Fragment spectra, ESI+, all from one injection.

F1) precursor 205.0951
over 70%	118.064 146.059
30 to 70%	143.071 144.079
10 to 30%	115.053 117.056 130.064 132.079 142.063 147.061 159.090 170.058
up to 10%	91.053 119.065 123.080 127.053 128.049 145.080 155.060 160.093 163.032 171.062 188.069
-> Likely Tryptophan, NC(Cc1c[nH]c2ccccc12)C(=O)O (C11H12N2O2, [M+H]+). Likely class: Indoles and derivatives. RT 53 s.
Fragment ions: 188.069 C11H10NO2+; 170.058 C11H8NO+; 159.090 C10H11N2+ tryptophan immonium; 146.059 C9H8NO+; 144.079 C10H10N+; 142.063 C10H8N+; 132.079 C9H10N+ (piece *Cc1c[nH]c2ccccc12); 130.064 C9H8N+ indolylmethyl (quinolinium); 118.064 C8H8N+ (piece *c1c[nH]c2ccccc12); 115.053 C9H7+; 91.053 C7H7+
Chance of each structure for C11H12N2O2 [M+H]+: Tryptophan, NC(Cc1c[nH]c2ccccc12)C(=O)O, p=72%; none of these, p=28%

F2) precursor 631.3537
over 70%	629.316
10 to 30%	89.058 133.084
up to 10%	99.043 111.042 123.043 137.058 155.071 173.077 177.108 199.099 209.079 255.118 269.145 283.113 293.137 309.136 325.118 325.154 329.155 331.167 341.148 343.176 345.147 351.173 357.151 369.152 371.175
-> Ion formula probably C28H55O15+. This scan alone may not settle the call. Much of the strong signal is not assigned to this ion. RT 233 s.

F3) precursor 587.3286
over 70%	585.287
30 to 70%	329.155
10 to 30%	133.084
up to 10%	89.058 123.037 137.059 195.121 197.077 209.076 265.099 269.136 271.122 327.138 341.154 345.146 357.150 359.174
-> Ion formula probably C26H51O14+. This scan alone may not settle the call. Much of the strong signal is not assigned to this ion. RT 229 s.

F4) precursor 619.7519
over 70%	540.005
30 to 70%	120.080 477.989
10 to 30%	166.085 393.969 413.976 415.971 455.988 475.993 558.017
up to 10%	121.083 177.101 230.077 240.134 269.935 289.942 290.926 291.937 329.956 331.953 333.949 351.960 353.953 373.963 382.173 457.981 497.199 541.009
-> Likely inorganic or metal-containing ion. RT 255 s.

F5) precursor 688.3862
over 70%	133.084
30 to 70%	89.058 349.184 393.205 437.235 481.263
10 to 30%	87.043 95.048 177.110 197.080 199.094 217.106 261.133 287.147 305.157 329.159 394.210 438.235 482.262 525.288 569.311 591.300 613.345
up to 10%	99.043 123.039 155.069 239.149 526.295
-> By mass alone: 89.058 C4H9O2+, 87.043 C4H7O2+. RT 269 s.

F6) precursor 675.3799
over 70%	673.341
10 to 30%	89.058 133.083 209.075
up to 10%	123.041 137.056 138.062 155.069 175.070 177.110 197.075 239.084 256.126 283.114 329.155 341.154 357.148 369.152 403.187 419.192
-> Ion formula probably C30H59O16+. This scan alone may not settle the call. Much of the strong signal is not assigned to this ion. RT 239 s.

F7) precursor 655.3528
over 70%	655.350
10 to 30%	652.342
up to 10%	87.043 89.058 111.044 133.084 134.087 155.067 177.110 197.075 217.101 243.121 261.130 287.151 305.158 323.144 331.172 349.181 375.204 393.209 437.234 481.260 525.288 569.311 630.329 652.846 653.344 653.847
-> By mass alone: 89.058 C4H9O2+, 87.043 C4H7O2+. RT 264 s.

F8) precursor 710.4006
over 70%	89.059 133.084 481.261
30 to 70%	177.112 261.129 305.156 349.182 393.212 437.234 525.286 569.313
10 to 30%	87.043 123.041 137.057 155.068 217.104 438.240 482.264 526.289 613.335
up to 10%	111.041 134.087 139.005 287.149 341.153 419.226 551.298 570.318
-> By mass alone: 89.059 C4H9O2+, 87.043 C4H7O2+. RT 271 s.

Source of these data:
Organism listed for the study: Homo sapiens
Instrument: maXis
Study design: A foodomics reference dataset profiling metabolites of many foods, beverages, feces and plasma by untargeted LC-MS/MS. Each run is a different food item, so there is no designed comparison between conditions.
Extract: ethanol
Method: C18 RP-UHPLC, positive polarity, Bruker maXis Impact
Dataset: CIAO C18-LC-MS/MS Positive Polarity
Keywords: fecal, plasma, food
MassIVE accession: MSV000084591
